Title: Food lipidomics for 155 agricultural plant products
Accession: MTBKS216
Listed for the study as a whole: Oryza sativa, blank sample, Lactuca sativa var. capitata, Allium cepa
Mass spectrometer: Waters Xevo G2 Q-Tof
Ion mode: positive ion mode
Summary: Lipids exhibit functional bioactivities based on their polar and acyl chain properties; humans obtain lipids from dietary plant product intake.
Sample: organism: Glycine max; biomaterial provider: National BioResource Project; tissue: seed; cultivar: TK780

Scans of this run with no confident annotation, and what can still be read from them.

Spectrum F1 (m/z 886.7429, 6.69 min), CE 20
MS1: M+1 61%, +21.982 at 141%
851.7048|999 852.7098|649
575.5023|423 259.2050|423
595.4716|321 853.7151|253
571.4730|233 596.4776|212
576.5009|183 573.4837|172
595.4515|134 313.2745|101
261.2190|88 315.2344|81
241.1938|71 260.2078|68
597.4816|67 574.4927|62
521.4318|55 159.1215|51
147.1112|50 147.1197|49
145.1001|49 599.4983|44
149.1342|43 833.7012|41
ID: Composition C55H100NO7+; not identified further. Class: Glycerolipids. (p = 0.98).
Annotated peaks: 852.7098 = C54H94NO6+ (CH6O lost); 833.7012 = C55H93O5+ (2 H2O + NH3 lost); 596.4776 = C39H64O4+•; 576.5009 = C36H66NO4+; 575.5023 = C37H67O4+; 571.4730 = C37H63O4+; 313.2745 = C19H37O3+; 259.2050 = C18H27O+; 241.1938 = C18H25+

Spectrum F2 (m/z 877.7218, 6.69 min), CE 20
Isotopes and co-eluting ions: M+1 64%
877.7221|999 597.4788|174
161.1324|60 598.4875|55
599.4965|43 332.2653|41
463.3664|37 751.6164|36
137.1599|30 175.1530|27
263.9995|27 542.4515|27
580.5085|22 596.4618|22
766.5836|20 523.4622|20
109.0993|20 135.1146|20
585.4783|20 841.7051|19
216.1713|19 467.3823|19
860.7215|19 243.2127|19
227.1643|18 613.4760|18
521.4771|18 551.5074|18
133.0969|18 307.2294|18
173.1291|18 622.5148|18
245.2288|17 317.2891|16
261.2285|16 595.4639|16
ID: Neutral losses: 2 H2O to 841.7051. By mass alone: 161.1324 C12H17+, 133.0969 C5H13N2O2+.

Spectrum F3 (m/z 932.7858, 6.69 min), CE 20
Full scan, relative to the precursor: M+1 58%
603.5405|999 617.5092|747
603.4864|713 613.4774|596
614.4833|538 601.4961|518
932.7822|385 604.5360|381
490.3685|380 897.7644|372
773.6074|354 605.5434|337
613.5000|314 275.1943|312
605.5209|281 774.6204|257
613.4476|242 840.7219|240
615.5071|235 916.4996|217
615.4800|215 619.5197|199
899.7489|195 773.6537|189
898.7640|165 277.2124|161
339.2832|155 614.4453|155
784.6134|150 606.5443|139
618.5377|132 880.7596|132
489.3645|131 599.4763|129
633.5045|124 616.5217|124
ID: Best ion formula, uncertain: C57H106NO8+. This scan alone may not settle the call.

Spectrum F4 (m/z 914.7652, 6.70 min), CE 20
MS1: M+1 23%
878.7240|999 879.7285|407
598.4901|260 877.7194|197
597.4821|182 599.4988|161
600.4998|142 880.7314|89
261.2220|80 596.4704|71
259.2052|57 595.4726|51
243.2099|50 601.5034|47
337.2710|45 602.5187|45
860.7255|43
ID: Composition C57H102NO7+; not identified further. Class: Glycerolipids. What was isolated is the M+2 isotope of that ion. (p = 0.93)

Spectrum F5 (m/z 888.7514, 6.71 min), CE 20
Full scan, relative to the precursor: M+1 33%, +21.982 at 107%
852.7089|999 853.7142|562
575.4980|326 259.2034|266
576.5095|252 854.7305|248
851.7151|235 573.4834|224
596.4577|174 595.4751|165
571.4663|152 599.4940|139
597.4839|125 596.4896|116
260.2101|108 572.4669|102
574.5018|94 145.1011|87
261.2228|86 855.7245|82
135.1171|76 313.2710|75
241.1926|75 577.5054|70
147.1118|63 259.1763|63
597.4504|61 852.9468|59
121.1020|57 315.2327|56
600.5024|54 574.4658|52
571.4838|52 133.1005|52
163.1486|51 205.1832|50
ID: Best ion formula, uncertain: C55H100NO7+. What was isolated is the M+2 isotope of that ion. (p = 0.74)

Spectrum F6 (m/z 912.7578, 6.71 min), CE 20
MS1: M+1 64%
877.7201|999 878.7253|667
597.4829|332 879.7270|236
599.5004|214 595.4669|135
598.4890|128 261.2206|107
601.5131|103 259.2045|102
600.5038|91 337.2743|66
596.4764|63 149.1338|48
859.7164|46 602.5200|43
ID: Composition C57H102NO7+; not identified further.

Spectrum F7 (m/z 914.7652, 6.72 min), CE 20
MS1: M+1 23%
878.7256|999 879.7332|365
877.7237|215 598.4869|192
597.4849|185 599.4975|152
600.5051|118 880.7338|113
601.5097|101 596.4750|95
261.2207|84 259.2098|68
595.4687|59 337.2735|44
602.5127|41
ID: Best ion formula, uncertain: C57H102NO7+. Class: Glycerolipids. What was isolated is the M+2 isotope of that ion. (p = 0.89)

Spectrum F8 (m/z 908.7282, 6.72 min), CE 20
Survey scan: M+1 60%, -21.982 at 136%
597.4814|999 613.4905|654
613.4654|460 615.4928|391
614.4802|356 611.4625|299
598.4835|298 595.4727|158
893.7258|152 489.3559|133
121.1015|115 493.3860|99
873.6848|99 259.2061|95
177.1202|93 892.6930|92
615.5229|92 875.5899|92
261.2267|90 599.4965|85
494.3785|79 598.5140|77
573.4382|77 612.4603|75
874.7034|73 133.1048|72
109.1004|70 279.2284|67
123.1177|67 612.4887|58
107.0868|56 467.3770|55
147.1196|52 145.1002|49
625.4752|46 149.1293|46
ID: Best ion formula, uncertain: C57H98NO7+. This scan alone may not settle the call.

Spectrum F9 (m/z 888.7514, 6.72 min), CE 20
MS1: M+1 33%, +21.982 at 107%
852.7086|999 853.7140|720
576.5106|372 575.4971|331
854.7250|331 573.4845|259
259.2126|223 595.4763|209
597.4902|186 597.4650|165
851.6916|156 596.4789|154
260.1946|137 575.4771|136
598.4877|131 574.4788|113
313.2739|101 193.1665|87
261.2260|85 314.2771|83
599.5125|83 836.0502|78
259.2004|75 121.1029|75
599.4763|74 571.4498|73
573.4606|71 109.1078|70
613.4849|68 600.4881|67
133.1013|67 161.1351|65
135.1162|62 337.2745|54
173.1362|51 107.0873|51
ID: Best ion formula, uncertain: C55H100NO7+. What was isolated is the M+2 isotope of that ion. (p = 0.74)

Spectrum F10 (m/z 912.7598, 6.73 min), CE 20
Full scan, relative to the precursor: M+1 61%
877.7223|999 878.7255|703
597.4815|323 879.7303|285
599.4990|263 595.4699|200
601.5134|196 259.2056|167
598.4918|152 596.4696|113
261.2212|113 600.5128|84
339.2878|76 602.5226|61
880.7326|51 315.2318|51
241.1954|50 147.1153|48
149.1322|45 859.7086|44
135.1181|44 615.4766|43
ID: Composition C57H102NO7+; not identified further.

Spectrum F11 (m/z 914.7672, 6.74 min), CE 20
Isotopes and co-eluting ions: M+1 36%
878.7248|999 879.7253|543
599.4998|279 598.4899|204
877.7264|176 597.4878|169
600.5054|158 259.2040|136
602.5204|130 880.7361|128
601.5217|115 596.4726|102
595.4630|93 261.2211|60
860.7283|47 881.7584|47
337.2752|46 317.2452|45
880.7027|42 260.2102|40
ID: Composition C57H102NO7+; not identified further. Class: Glycerolipids. What was isolated is the M+2 isotope of that ion. (p = 0.94)

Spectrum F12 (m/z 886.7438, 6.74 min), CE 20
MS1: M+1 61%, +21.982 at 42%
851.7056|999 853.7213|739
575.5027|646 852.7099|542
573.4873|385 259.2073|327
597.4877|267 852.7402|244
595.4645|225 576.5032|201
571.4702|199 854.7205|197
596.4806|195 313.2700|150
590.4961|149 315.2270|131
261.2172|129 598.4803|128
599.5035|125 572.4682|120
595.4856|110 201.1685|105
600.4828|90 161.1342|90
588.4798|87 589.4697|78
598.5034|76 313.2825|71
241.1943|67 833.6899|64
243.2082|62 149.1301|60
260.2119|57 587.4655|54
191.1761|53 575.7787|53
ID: Composition C55H100NO7+; not identified further. Class: Glycerolipids. (p = 0.98).
Annotated peaks: 854.7205 = C54H96NO6+ (CH4O lost); 852.7099 = C54H94NO6+ (CH6O lost); 600.4828 = C34H66NO7+; 599.5035 = C39H67O4+; 598.5034 = C35H68NO6+; 597.4877 = C39H65O4+; 596.4806 = C39H64O4+•; 590.4961 = C33H68NO7+; 588.4798 = C33H66NO7+; 587.4655 = C37H63O5+; 575.5027 = C37H67O4+; 573.4873 = C37H65O4+; 572.4682 = C36H62NO4+; 571.4702 = C37H63O4+; 259.2073 = C18H27O+; 241.1943 = C18H25+

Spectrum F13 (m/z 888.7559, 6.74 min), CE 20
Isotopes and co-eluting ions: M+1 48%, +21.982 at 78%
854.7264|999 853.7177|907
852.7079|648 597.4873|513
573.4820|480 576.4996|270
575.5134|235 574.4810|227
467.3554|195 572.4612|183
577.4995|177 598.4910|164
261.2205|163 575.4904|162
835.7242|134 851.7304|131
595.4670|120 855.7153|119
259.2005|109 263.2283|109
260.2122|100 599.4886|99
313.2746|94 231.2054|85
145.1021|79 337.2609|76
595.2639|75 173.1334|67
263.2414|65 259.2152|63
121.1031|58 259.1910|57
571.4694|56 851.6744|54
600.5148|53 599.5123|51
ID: Composition C55H102NO7+; not identified further. This scan alone may not settle the call.

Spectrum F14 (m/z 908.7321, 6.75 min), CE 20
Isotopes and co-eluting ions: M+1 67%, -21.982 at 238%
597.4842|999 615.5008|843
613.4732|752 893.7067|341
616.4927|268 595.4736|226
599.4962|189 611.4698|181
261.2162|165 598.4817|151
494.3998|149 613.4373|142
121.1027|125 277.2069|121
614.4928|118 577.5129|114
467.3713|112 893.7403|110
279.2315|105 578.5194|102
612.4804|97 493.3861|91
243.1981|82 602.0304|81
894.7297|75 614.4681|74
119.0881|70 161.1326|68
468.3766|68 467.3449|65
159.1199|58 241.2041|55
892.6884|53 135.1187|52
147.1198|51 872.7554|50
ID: Best ion formula, uncertain: C57H98NO7+. (p = 0.80).
Annotated peaks: 893.7067 = C56H95NO7+•; 616.4927 = C38H66NO5+; 614.4928 = C39H66O5+•; 613.4732 = C38H63NO5+•; 613.4373 = C37H59NO6+•; 612.4804 = C35H66NO7+; 611.4698 = C39H63O5+; 598.4817 = C38H64NO4+; 597.4842 = C39H65O4+; 595.4736 = C39H63O4+; 494.3998 = C33H52NO2+; 467.3713 = C28H51O5+; 279.2315 = C18H31O2+; 161.1326 = C12H17+

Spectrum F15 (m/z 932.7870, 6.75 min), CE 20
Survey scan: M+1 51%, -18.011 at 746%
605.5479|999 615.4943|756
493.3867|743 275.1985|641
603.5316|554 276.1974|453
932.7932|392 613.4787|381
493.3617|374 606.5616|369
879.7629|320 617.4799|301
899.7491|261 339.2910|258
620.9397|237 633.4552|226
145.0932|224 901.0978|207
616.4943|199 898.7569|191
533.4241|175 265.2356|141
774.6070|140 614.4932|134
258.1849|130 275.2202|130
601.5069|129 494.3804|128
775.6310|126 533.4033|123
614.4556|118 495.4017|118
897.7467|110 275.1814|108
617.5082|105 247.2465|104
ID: Best ion formula, uncertain: C57H106NO8+. This scan alone may not settle the call. (p = 0.75).
Annotated peaks: 932.7932 = C57H106NO8+ precursor; 898.7569 = C57H102O7+•; 879.7629 = C54H103O8+ (C3H3N lost); 775.6310 = C47H85NO7+•; 617.4799 = C38H65O6+; 616.4943 = C38H66NO5+; 614.4932 = C39H66O5+•; 605.5479 = C39H73O4+; 603.5316 = C39H71O4+; 533.4033 = C29H57O8+; 494.3804 = C36H48N+; 493.3867 = C30H53O5+; 339.2910 = C21H39O3+; 276.1974 = C17H26NO2+; 275.2202 = C15H31O4+; 258.1849 = C17H24NO+

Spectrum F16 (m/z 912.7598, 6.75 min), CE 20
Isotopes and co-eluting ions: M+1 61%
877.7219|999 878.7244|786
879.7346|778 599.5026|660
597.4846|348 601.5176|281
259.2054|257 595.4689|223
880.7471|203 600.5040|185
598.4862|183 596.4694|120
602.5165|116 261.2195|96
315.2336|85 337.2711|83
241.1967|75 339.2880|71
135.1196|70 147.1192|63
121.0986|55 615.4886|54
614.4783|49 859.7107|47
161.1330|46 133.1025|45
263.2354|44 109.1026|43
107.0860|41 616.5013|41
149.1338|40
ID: Composition C57H102NO7+; not identified further. Class: Glycerolipids. (p = 0.99).
Annotated peaks: 879.7346 = C56H97NO6+•; 878.7244 = C56H96NO6+ (CH6O lost); 614.4783 = C38H64NO5+; 602.5165 = C38H68NO4+; 601.5176 = C39H69O4+; 599.5026 = C39H67O4+; 598.4862 = C38H64NO4+; 597.4846 = C39H65O4+; 596.4694 = C38H62NO4+; 595.4689 = C39H63O4+; 339.2880 = C21H39O3+; 315.2336 = C21H31O2+; 263.2354 = C18H31O+; 259.2054 = C18H27O+; 161.1330 = C12H17+; 107.0860 = C8H11+
